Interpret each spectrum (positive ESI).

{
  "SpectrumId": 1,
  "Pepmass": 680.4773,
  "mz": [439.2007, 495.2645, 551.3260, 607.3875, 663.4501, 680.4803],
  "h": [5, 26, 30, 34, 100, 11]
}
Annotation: Likely Tris(2,4-di-tert-butylphenyl)phosphate, CC(C)(C)c1ccc(OP(=O)(Oc2ccc(C(C)(C)C)cc2C(C)(C)C)Oc2ccc(C(C)(C)C)cc2C(C)(C)C)c(C(C)(C)C)c1 or a close isomer (C42H63O4P, [M+NH4]+). Likely class: Organic phosphoric acids and derivatives. (p = 0.78). Eluted at 7.7 min.
Peaks: 680.4803 precursor; 663.4501 C42H64O4P+; 607.3875 C38H56O4P+; 551.3260 C34H48O4P+; 495.2645 C30H40O4P+; 439.2007 C26H32O4P+
Structure candidates for C42H63O4P [M+NH4]+, most likely first: Tris(2,4-di-tert-butylphenyl)phosphate, CC(C)(C)c1ccc(OP(=O)(Oc2ccc(C(C)(C)C)cc2C(C)(C)C)Oc2ccc(C(C)(C)C)cc2C(C)(C)C)c(C(C)(C)C)c1: 0.39; tris(3,5-ditert-butylphenyl) phosphate, CC(C)(C)c1cc(OP(=O)(Oc2cc(C(C)(C)C)cc(C(C)(C)C)c2)Oc2cc(C(C)(C)C)cc(C(C)(C)C)c2)cc(C(C)(C)C)c1: 0.04; none of these: 0.57

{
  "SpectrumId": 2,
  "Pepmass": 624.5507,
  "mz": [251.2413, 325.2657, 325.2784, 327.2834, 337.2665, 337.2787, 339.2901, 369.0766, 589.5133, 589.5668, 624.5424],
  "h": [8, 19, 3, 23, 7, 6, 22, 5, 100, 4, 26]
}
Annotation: Best ion formula, uncertain: C38H74NO5+. This scan alone may not settle the call. Eluted at 7.9 min.

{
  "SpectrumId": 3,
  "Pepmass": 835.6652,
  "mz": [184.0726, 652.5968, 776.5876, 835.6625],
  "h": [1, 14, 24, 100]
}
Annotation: The ion is C47H93N2NaO6P+. This scan alone may not settle the call. Eluted at 7.9 min.

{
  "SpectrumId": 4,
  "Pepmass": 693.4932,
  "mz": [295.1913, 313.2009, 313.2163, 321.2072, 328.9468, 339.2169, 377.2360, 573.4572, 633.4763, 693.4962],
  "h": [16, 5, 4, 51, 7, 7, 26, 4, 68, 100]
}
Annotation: Precursor loses C2H4O2 to 633.4763. Ranked ion formulas (unconfirmed): C39H70N2O6P+ (93% of fragment height). Eluted at 8.0 min.

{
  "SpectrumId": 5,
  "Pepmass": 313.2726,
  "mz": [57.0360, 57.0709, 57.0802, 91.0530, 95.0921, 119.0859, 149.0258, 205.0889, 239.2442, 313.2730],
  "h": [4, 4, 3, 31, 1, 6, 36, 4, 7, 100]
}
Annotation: The ion is C19H37O3+. This scan alone may not settle the call. Eluted at 8.1 min.

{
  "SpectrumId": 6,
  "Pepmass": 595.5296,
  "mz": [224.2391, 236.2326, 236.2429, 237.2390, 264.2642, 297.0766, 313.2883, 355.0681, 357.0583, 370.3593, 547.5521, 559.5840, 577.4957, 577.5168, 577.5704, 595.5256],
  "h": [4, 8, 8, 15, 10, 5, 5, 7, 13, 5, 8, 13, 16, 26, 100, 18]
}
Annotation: Best ion formula, uncertain: C37H71O5+. This scan alone may not settle the call. Some main peaks are unassigned, so the spectrum may be mixed. Eluted at 8.1 min.

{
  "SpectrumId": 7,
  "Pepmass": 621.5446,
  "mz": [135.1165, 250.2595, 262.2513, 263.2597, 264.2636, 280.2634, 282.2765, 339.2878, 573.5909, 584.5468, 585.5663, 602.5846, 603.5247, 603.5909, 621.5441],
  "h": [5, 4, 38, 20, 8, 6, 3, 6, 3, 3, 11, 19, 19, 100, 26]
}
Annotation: Best ion formula, uncertain: C39H73O5+. Some main peaks are unassigned, so the spectrum may be mixed. Eluted at 8.1 min.

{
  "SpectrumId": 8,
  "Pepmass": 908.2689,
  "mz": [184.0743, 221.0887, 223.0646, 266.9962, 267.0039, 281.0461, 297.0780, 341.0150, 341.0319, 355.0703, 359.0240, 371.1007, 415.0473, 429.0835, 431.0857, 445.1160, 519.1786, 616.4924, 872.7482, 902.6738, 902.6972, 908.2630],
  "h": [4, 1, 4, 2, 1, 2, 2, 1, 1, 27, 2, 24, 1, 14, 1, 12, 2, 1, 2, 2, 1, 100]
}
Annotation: Likely siloxane background ion. (p = 0.95). Eluted at 8.2 min.

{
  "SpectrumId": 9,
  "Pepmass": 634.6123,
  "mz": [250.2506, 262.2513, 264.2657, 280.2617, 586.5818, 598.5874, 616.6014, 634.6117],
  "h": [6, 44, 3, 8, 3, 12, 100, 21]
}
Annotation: Ion C41H80NO3+, likely [M+H]+ of C41H79NO3; structure open. This scan alone may not settle the call. (p = 0.91). Eluted at 8.4 min.
Peaks: 634.6117 precursor; 616.6014 C41H78NO2+

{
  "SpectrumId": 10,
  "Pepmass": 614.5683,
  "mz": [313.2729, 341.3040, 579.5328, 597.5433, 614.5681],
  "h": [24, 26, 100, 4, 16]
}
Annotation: Ion C37H76NO5+, likely [M+NH4]+ of C37H72O5; structure open. Likely class: Glycerolipids. (p = 0.91). Eluted at 8.4 min.
Peaks: 614.5681 precursor; 579.5328 C37H71O4+; 341.3040 C21H41O3+; 313.2729 C19H37O3+

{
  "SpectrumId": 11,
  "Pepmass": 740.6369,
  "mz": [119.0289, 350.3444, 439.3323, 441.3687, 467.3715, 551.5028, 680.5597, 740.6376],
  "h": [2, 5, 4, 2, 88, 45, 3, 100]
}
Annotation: Best ion formula, uncertain: C44H86NO7+. Eluted at 8.5 min.
Peaks: 740.6376 precursor; 551.5028 C35H67O4+; 467.3715 C28H51O5+; 350.3444 C23H44NO+

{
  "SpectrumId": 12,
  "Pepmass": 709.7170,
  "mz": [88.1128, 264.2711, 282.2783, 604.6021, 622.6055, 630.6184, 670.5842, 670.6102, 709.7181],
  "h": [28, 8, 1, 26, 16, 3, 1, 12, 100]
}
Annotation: Small ions: 88.1128 C5H14N+. Ranked ion formulas (unconfirmed): C45H93N2O3+ (41% of fragment height). Eluted at 8.5 min.

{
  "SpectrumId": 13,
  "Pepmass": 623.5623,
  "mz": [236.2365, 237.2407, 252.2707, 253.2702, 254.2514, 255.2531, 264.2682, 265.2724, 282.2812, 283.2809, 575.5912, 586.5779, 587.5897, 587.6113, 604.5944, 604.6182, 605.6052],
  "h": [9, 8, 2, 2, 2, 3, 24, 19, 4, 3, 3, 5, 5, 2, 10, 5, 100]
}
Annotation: The ion is C39H75O5+. Some main peaks are unassigned, so the spectrum may be mixed. Eluted at 8.5 min.

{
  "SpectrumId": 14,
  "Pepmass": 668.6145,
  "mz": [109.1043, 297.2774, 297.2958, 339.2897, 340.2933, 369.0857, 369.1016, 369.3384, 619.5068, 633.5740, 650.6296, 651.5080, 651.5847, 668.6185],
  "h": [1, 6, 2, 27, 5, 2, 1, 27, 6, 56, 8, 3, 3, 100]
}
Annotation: The ion is C41H82NO5+. Eluted at 8.6 min.

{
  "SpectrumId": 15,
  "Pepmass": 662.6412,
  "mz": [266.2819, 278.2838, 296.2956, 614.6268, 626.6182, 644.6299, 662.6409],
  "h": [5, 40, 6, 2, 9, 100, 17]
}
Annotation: Best ion formula, uncertain: C43H84NO3+. This scan alone may not settle the call. Eluted at 8.7 min.

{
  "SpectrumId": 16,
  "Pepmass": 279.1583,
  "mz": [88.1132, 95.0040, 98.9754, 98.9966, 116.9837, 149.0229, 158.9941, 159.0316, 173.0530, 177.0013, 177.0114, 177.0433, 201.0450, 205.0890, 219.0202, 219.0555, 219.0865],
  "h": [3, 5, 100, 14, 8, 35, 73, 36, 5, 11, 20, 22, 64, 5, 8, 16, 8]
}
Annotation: Likely calcium adduct ion: CaC10H27N2O4+. (p = 0.73). Eluted at 8.8 min.

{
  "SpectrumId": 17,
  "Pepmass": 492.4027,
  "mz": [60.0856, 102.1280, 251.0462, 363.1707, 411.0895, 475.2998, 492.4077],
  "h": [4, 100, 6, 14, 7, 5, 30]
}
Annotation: Small ions: 102.1280 C6H16N+. Ranked ion formulas (unconfirmed): C30H54NO4+ (44% of fragment height). Eluted at 8.8 min.

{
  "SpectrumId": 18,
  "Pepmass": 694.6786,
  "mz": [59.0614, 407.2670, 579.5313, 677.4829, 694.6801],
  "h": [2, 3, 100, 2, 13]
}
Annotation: Likely inorganic or metal-containing ion. (p = 0.80). Eluted at 8.8 min.

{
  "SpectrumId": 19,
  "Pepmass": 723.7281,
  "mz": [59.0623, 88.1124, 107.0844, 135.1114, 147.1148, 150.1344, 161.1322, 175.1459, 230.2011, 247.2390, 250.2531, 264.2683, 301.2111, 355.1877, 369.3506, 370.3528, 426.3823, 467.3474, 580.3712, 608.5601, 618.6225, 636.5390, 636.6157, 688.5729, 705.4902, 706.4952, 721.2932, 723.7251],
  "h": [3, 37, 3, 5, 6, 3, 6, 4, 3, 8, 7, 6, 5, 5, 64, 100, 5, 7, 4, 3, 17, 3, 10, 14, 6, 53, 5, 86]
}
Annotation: Small ions: 161.1322 C12H17+, 88.1124 C5H14N+. Eluted at 8.8 min.

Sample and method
Run type: pooled QC
Data set: Metabolomics Workbench ST000663 - GNPS - Metabolic Syndrome Plasma Lipidomics
